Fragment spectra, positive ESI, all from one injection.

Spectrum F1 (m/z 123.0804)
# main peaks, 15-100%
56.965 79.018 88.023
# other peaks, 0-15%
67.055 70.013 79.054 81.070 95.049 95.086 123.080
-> Ion C8H11O+, likely [M+H]+ of C8H10O; structure open. It comes off at 2.0 min.

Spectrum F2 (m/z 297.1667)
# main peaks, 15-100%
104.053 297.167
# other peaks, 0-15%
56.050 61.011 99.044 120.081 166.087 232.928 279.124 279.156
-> Reads as inorganic or metal-containing ion. This scan alone may not settle the call. (p = 0.78). It comes off at 2.1 min.

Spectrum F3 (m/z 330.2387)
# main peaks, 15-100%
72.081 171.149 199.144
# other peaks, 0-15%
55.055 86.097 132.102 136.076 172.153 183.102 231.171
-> Ion C16H32N3O4+, likely [M+H]+ of C16H31N3O4; structure open. (p = 0.99). It comes off at 2.1 min.
Fragment ions: 231.171: C11H23N2O3+; 199.144: C10H19N2O2+; 183.102: C10H15O3+; 171.149: C9H19N2O+; 136.076: C8H10NO+; 86.097: C5H12N+; 72.081: C4H10N+
Possible structures for C16H31N3O4 [M+H]+ (probability): Val-Val-Leu, CC(C)CC(NC(=O)C(NC(=O)C(N)C(C)C)C(C)C)C(=O)O: 0.29; Val-Val-Ile, CCC(C)C(NC(=O)C(NC(=O)C(N)C(C)C)C(C)C)C(=O)O: 0.18; not listed: 0.53

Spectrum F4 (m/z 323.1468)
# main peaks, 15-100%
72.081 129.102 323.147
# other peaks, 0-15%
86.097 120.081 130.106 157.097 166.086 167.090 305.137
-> Mass differences fit H2O to 305.137. Low-mass fragments fit 120.081 C8H10N+, 86.097 C5H12N+, 72.081 C4H10N+. It comes off at 2.1 min.

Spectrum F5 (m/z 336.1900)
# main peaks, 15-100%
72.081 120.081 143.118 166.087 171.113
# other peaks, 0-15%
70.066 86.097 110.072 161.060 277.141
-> [M+H]+ of C17H25N3O4; a weak lead is Ala-Val-Phe, CC(N)C(=O)NC(C(=O)NC(Cc1ccccc1)C(=O)O)C(C)C or something close to it. Likely class: Polypeptides. (p = 0.53). It comes off at 2.1 min.
Fragment ions: 171.113: C8H15N2O2+; 166.087: C9H12NO2+; 161.060: C10H9O2+; 143.118: C7H15N2O+; 120.081: C8H10N+; 86.097: C5H12N+; 72.081: C4H10N+; 70.066: C4H8N+
Possible structures for C17H25N3O4 [M+H]+ (probability): Ala-Val-Phe, CC(N)C(=O)NC(C(=O)NC(Cc1ccccc1)C(=O)O)C(C)C: 0.25; Val-Ala-Phe, CC(NC(=O)C(N)C(C)C)C(=O)NC(Cc1ccccc1)C(=O)O: 0.07; not listed: 0.68

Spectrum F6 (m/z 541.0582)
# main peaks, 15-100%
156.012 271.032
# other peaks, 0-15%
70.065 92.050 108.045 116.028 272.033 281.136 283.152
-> The ion at 271.032 would be the monomer if this is a proton-bound dimer. Low-mass fragments fit 92.050 C6H6N+, 70.065 C4H8N+. It comes off at 2.2 min.

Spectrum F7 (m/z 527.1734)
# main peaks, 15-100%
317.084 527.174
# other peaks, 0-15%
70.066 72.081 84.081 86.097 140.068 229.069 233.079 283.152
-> Low-mass fragments fit 86.097 C5H12N+, 84.081 C5H10N+, 72.081 C4H10N+, 70.066 C4H8N+. It comes off at 2.2 min.

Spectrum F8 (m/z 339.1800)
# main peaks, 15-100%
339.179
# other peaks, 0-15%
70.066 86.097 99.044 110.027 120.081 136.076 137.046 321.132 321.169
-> Mass differences fit H2O to 321.169. Low-mass fragments fit 120.081 C8H10N+, 86.097 C5H12N+, 70.066 C4H8N+. Ranked ion formulas (unconfirmed): C12H28N4O5P+ (87% of fragment height). It comes off at 2.2 min.

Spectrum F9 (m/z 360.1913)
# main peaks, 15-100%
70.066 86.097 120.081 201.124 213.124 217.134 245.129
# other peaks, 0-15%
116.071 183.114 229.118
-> Likely Phe-Pro-Pro, NC(Cc1ccccc1)C(=O)N1CCCC1C(=O)N1CCCC1C(=O)O or a close isomer (C19H25N3O4, [M+H]+). Likely class: Polypeptides. (p = 0.70). It comes off at 2.2 min.
Fragment ions: 245.129: C14H17N2O2+; 229.118: C10H17N2O4+; 217.134: C13H17N2O+; 213.124: C10H17N2O3+; 201.124: C9H17N2O3+; 183.114: C9H15N2O2+; 120.081: C8H10N+; 116.071: C5H10NO2+; 86.097: C5H12N+; 70.066: C4H8N+
Possible structures for C19H25N3O4 [M+H]+ (probability): Phe-Pro-Pro, NC(Cc1ccccc1)C(=O)N1CCCC1C(=O)N1CCCC1C(=O)O: 0.70; not listed: 0.30

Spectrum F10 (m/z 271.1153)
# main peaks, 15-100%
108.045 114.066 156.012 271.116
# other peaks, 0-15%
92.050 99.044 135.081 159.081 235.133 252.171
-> Tentative composition C11H20NaO6+. This ion alone may not settle the call. It comes off at 2.2 min.

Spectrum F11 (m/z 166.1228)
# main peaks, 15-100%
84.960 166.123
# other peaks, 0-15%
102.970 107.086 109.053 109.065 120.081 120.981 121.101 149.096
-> Composition C10H16NO+; not identified further. It comes off at 2.3 min.

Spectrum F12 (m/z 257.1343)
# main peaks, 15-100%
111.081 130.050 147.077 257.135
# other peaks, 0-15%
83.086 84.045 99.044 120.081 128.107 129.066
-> Low-mass fragments fit 83.086 C6H11+. It comes off at 2.3 min.

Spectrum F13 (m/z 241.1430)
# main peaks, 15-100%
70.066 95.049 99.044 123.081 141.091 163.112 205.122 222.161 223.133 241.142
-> Mass differences fit H2O to 223.133, 2 H2O to 205.122. Low-mass fragments fit 70.066 C4H8N+. It comes off at 2.3 min.

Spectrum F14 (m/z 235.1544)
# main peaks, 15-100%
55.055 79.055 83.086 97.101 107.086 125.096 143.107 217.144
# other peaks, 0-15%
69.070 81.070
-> Tentatively the lipid MG 8:0;O (C11H22O5, [M+H]+). (p = 0.77). It comes off at 2.3 min.
Fragment ions: 217.144: C11H21O4+; 143.107: C8H15O2+; 107.086: C8H11+; 97.101: C7H13+; 83.086: C6H11+; 81.070: C6H9+; 79.055: C6H7+; 69.070: C5H9+; 55.055: C4H7+

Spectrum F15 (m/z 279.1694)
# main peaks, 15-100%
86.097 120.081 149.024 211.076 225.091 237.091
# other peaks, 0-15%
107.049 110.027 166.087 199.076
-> Likely H-Leu-Phe-OH, CC(C)CC(N)C(=O)NC(Cc1ccccc1)C(=O)O or a close isomer (C15H22N2O3, [M+H]+). Likely class: Carboxylic acids and derivatives. (p = 0.74). It comes off at 2.3 min.
Fragment ions: 166.087: C9H12NO2+; 149.024: C8H5O3+; 120.081: C8H10N+; 107.049: C7H7O+; 86.097: C5H12N+
Possible structures for C15H22N2O3 [M+H]+ (probability): H-Leu-Phe-OH, CC(C)CC(N)C(=O)NC(Cc1ccccc1)C(=O)O: 0.37; H-Ile-Phe, CCC(C)C(N)C(=O)NC(Cc1ccccc1)C(=O)O: 0.03; not listed: 0.60

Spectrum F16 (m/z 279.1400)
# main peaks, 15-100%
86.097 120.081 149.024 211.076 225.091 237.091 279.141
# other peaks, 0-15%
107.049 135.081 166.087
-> No annotation. It comes off at 2.3 min.

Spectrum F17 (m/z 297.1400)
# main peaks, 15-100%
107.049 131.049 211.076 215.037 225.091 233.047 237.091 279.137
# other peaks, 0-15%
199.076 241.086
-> No confident match or formula. It comes off at 2.3 min.

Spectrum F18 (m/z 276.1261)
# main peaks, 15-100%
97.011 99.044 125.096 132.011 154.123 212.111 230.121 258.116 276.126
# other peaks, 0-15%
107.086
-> Tentatively 2-(7-carboxyheptyl)-1,3-thiazolidine-4-carboxylic acid, O=C(O)CCCCCCCC1NC(C(=O)O)CS1 (C12H21NO4S, [M+H]+). Likely class: Carboxylic acids and derivatives. (p = 0.56). It comes off at 2.4 min.
Fragment ions: 276.126: C12H22NO4S+ precursor; 258.116: C12H20NO3S+; 230.121: C11H20NO2S+; 212.111: C11H18NOS+; 154.123: C9H16NO+; 132.011: C4H6NO2S+; 107.086: C8H11+; 99.044: C5H7O2+; 97.011: C5H5S+
Possible structures for C12H21NO4S [M+H]+ (probability): 2-(7-carboxyheptyl)-1,3-thiazolidine-4-carboxylic acid, O=C(O)CCCCCCCC1NC(C(=O)O)CS1: 0.56; not listed: 0.44

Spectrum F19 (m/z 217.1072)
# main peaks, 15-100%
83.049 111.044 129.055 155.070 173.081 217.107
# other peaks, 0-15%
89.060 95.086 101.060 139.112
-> Tentatively Lactone G (AA-DEG), O=C1CCCCC(=O)OCCOCCO1 (C10H16O5, [M+H]+). (p = 0.60). It comes off at 2.4 min.
Fragment ions: 217.107: C10H17O5+ precursor; 173.081: C8H13O4+; 155.070: C8H11O3+; 139.112: C9H15O+; 129.055: C6H9O3+; 111.044: C6H7O2+; 101.060: C5H9O2+; 95.086: C7H11+; 89.060: C4H9O2+; 83.049: C5H7O+
Possible structures for C10H16O5 [M+H]+ (probability): Lactone G (AA-DEG), O=C1CCCCC(=O)OCCOCCO1: 0.60; not listed: 0.40

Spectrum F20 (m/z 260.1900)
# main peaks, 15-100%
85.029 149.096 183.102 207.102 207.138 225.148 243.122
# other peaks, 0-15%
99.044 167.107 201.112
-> Unassigned. It comes off at 2.4 min.

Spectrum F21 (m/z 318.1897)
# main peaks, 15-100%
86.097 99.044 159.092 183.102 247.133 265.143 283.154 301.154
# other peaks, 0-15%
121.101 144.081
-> Tentative composition C15H28NO6+. This scan alone may not settle the call. (p = 0.85). It comes off at 2.4 min.
Fragment ions: 283.154: C15H23O5+; 265.143: C15H21O4+; 247.133: C15H19O3+; 183.102: C10H15O3+; 99.044: C5H7O2+

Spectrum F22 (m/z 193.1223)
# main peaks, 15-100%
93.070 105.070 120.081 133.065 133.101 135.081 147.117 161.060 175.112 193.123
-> Mass differences fit H2O to 175.112, CH2O2 to 147.117. Low-mass fragments fit 147.117 C11H15+, 120.081 C8H10N+, 105.070 C8H9+, 93.070 C7H9+. It comes off at 2.4 min.

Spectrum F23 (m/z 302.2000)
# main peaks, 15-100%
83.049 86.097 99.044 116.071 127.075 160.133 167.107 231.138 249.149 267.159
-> Low-mass fragments fit 86.097 C5H12N+. It comes off at 2.4 min.

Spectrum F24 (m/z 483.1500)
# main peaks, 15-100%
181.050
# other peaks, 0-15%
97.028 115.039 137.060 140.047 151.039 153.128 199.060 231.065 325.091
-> [M+H]+ of C22H26O12; a weak lead is 4-Hydroxy-2-methoxyphenol 1-O-(6-O-syringoyl)glucoside, COc1cc(O)ccc1OC1OC(COC(=O)c2cc(OC)c(O)c(OC)c2)C(O)C(O)C1O or something close to it. (p = 0.51). It comes off at 2.5 min.
Fragment ions: 231.065: C13H11O4+; 199.060: C9H11O5+; 181.050: C9H9O4+; 153.128: C10H17O+; 151.039: C8H7O3+; 137.060: C8H9O2+; 115.039: C5H7O3+
Possible structures for C22H26O12 [M+H]+ (probability): COc1cc(OC2OC(COC(=O)c3cc(OC)c(O)c(OC)c3)C(O)C(O)C2O)ccc1O: 0.13; 4-Hydroxy-2-methoxyphenol 1-O-(6-O-syringoyl)glucoside, COc1cc(O)ccc1OC1OC(COC(=O)c2cc(OC)c(O)c(OC)c2)C(O)C(O)C1O: 0.07; not listed: 0.80

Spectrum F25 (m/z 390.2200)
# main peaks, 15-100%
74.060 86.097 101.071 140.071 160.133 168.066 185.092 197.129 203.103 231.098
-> Low-mass fragments fit 101.071 C4H9N2O+, 86.097 C5H12N+, 74.060 C3H8NO+. It comes off at 2.5 min.

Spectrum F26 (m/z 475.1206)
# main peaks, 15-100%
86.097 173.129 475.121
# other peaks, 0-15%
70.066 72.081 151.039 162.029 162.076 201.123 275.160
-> Low-mass fragments fit 86.097 C5H12N+, 72.081 C4H10N+, 70.066 C4H8N+. It comes off at 2.5 min.

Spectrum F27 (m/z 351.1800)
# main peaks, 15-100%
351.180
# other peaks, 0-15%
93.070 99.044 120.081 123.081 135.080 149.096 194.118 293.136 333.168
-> Low-mass fragments fit 120.081 C8H10N+, 93.070 C7H9+. It comes off at 2.5 min.

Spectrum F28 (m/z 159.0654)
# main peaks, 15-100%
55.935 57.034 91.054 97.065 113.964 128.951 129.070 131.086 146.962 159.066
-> Low-mass fragments fit 91.054 C7H7+, 57.034 C3H5O+. It comes off at 2.5 min.

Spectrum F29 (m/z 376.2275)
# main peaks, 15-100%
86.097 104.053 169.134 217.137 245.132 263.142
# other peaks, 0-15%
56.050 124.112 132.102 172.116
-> [M+H]+ of C17H33N3O4S; a weak lead is Met-Leu-Leu, CSCCC(N)C(=O)NC(CC(C)C)C(=O)NC(CC(C)C)C(=O)O or something close to it. (p = 0.52). It comes off at 2.5 min.
Fragment ions: 263.142: C11H23N2O3S+; 245.132: C11H21N2O2S+; 217.137: C10H21N2OS+; 172.116: C9H18NS+; 169.134: C9H17N2O+; 132.102: C6H14NO2+; 124.112: C8H14N+; 104.053: C4H10NS+; 86.097: C5H12N+; 56.050: C3H6N+

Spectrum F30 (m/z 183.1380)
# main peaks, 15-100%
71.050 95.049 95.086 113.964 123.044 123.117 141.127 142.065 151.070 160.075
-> Ion C11H19O2+, likely [M+H]+ of C11H18O2; structure open. Some main peaks are unassigned, so the spectrum may be mixed. It comes off at 2.5 min.

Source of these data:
Sample origin: Homo sapiens
Instrument: Q Exactive
Preparation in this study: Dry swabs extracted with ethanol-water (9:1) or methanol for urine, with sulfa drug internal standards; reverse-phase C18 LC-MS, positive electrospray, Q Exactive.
Extract: ethanol-water (9:1)
Material: vagina
Method: C18 positive ESI, Q Exactive
Clinical group: healthy
Data set: Amerindians UrbanizationGradient
Tags: feces, urine, skin, urban
MassIVE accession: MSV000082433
